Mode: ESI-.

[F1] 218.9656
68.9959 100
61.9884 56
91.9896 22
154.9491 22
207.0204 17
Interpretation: Best ion formula, uncertain: C3H2ClF6O2-. This scan alone may not settle the call. Some main peaks are unassigned, so the spectrum may be mixed. Retention 29.8 min. Collision energy 53.

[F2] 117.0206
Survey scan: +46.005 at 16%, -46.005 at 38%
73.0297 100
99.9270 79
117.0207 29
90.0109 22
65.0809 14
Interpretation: Likely inorganic or metal-containing ion. This scan alone may not settle the call. Retention 29.9 min. Collision energy 53.

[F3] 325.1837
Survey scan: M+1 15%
183.0133 100 C8H7O3S-
119.0521 59
325.1853 54 precursor
79.9579 48
91.9889 41
91.9943 36
293.2901 22
135.9317 19
101.9575 17
103.9541 15
Interpretation: C18H29O3S-; most likely C18H30O3S as [M-H]-. No structure assigned. This scan alone may not settle the call. Retention 29.9 min. Collision energy 53.
Structure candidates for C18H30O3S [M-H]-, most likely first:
- 0.12 4-dodecan-3-ylbenzenesulfonic acid, CCCCCCCCCC(CC)c1ccc(S(=O)(=O)O)cc1
- 0.05 2-dodecan-3-ylbenzenesulfonic acid, CCCCCCCCCC(CC)c1ccccc1S(=O)(=O)O
- 0.04 4-dodecan-2-ylbenzenesulfonic acid, CCCCCCCCCCC(C)c1ccc(S(=O)(=O)O)cc1
- 0.79 none of these

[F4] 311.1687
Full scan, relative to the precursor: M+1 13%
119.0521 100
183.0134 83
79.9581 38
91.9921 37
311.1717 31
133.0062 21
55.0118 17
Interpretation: Composition C17H27O3S-; not identified further. This scan alone may not settle the call. Some main peaks are unassigned, so the spectrum may be mixed. Retention 30.0 min. Collision energy 53.

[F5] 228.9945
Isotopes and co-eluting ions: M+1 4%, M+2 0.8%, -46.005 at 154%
68.9959 100 CF3-
112.9871 32
182.9896 8 C3HF6O2- loss of CH2O2
Interpretation: Best ion formula, uncertain: C4H3F6O4-. Retention 30.0 min. Collision energy 53.

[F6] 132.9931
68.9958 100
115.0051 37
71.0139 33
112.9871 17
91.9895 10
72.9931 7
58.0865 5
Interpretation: By mass alone: 71.0139 C3H3O2-. The spectrum may be mixed. Retention 30.0 min. Collision energy 53.

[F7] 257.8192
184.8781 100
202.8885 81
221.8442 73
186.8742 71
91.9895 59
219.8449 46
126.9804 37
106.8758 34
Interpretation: Likely inorganic or metal-containing ion. Retention 30.1 min. Collision energy 53.

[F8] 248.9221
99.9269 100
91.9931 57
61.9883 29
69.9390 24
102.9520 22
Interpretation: Likely inorganic or metal-containing ion. Retention 30.1 min. Collision energy 53.

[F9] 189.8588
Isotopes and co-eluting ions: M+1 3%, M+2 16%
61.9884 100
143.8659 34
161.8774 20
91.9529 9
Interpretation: Likely inorganic or metal-containing ion. This scan alone may not settle the call. Retention 30.1 min. Collision energy 53.

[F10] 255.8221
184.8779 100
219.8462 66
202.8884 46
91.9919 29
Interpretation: Likely inorganic or metal-containing ion. Retention 30.2 min. Collision energy 53.

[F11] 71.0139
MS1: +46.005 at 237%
71.0140 100 precursor
53.0031 10 C3HO- loss of H2O
56.8706 10
Interpretation: C3H3O2-; most likely C3H4O2 as [M-H]-. No structure assigned. This scan alone may not settle the call. Retention 30.2 min. Collision energy 53.
Structure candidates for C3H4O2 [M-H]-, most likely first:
- 0.27 Acrylic acid, C=CC(=O)O
- 0.13 Malondialdehyde, O=CCC=O
- 0.03 2-hydroxycyclopropan-1-one, O=C1CC1O
- 0.57 none of these

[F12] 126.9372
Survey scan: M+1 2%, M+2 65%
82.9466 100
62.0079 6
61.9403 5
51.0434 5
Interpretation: Likely inorganic or metal-containing ion. Retention 30.3 min. Collision energy 53.

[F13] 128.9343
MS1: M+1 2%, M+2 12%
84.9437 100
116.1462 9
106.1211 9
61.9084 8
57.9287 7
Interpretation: Likely inorganic or metal-containing ion. Retention 30.3 min. Collision energy 53.

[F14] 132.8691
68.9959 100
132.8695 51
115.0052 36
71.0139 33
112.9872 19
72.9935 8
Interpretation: No confident match or formula. The spectrum may be mixed. Retention 30.3 min. Collision energy 53.

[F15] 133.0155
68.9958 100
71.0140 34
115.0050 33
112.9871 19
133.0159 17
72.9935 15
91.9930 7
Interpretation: Best ion formula, uncertain: C5HN4O-. This scan alone may not settle the call. The spectrum may be mixed. Retention 30.3 min. Collision energy 53.

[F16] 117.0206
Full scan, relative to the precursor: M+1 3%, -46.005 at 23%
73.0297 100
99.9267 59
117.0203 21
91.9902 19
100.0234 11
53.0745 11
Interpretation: Losses from the precursor: CO2 to 73.0297. By mass alone: 73.0297 C3H5O2-. Retention 30.3 min. Collision energy 53.

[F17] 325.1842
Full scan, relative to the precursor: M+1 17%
183.0133 100 C8H7O3S-
119.0514 91 C8H7O-
79.9579 59
325.1858 41 precursor
91.9909 25
230.9575 18
56.8910 12
Interpretation: C18H29O3S-; most likely C18H30O3S as [M-H]-. No structure assigned. Class: Benzene and substituted derivatives. This scan alone may not settle the call. Retention 30.3 min. Collision energy 53.
Structure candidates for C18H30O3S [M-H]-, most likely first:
- 0.12 4-dodecan-3-ylbenzenesulfonic acid, CCCCCCCCCC(CC)c1ccc(S(=O)(=O)O)cc1
- 0.05 2-dodecan-3-ylbenzenesulfonic acid, CCCCCCCCCC(CC)c1ccccc1S(=O)(=O)O
- 0.04 4-dodecan-2-ylbenzenesulfonic acid, CCCCCCCCCCC(C)c1ccc(S(=O)(=O)O)cc1
- 0.79 none of these

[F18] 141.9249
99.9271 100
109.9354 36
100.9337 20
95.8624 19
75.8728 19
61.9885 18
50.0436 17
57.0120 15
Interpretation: Likely inorganic or metal-containing ion. Retention 30.3 min. Collision energy 53.

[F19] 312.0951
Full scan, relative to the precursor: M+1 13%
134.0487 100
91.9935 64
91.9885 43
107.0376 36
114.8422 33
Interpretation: Best ion formula, uncertain: C11H14N5O6-. Some main peaks are unassigned, so the spectrum may be mixed. Retention 30.4 min. Collision energy 53.

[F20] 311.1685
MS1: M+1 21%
183.0130 100 C8H7O3S-
119.0518 69
311.1702 60 precursor
79.9579 37
95.1210 16
Interpretation: [M-H]- of C17H28O3S; probably C11-LAS, CCCCCCC(CCCC)c1ccc(S(=O)(=O)O)cc1 or a near isomer. Class: Benzene and substituted derivatives. Retention 30.4 min. Collision energy 53.
Structure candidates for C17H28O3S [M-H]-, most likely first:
- 0.25 4-undecan-3-ylbenzenesulfonic acid, CCCCCCCCC(CC)c1ccc(S(=O)(=O)O)cc1
- 0.08 C11-LAS, CCCCCCC(CCCC)c1ccc(S(=O)(=O)O)cc1
- 0.06 4-undecan-2-ylbenzenesulfonic acid, CCCCCCCCCC(C)c1ccc(S(=O)(=O)O)cc1
- 0.06 4-undecan-6-ylbenzenesulfonic acid, CCCCCC(CCCCC)c1ccc(S(=O)(=O)O)cc1
- 0.03 4-undecan-4-ylbenzenesulfonic acid, CCCCCCCC(CCC)c1ccc(S(=O)(=O)O)cc1 (in silico)
- 0.52 none of these

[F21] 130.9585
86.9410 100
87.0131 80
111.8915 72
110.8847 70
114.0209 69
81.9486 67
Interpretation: Likely inorganic or metal-containing ion. The spectrum may be mixed. Retention 30.5 min. Collision energy 53.

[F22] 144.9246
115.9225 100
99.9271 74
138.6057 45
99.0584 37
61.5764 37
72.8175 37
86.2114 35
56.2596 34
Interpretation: Likely inorganic or metal-containing ion. This scan alone may not settle the call. The spectrum may be mixed. Retention 30.5 min. Collision energy 53.

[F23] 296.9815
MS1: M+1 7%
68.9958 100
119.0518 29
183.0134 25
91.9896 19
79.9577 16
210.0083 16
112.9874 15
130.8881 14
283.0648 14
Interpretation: Composition C5H4F6NaO6-; not identified further. Another ion of the same compound would help confirm this. Retention 30.5 min. Collision energy 53.

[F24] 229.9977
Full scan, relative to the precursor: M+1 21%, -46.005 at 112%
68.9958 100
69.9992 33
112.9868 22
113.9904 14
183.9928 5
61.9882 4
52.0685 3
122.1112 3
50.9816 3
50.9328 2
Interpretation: Best ion formula, uncertain: C4H3F6O4-. What was isolated is the M+1 isotope of that ion. Retention 30.6 min. Collision energy 53.

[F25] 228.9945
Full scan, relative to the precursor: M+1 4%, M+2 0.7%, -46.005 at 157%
68.9959 100 CF3-
112.9871 31
182.9896 9 C3HF6O2- loss of CH2O2
Interpretation: Best ion formula, uncertain: C4H3F6O4-. Retention 30.8 min. Collision energy 53.

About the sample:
Species: Mus musculus
Acquired on: Thermo Q Exactive Orbitrap
Sample: material: duodenum intestinal content; treatment: intracerebroventricular leptin; time: 4 h after injection; dose: 3 µg per mouse; treatment group: Leptin; chromatography: HILIC; Merck SeQuant ZIC-HILIC (150 x 2.1 mm, 5 µm)
Data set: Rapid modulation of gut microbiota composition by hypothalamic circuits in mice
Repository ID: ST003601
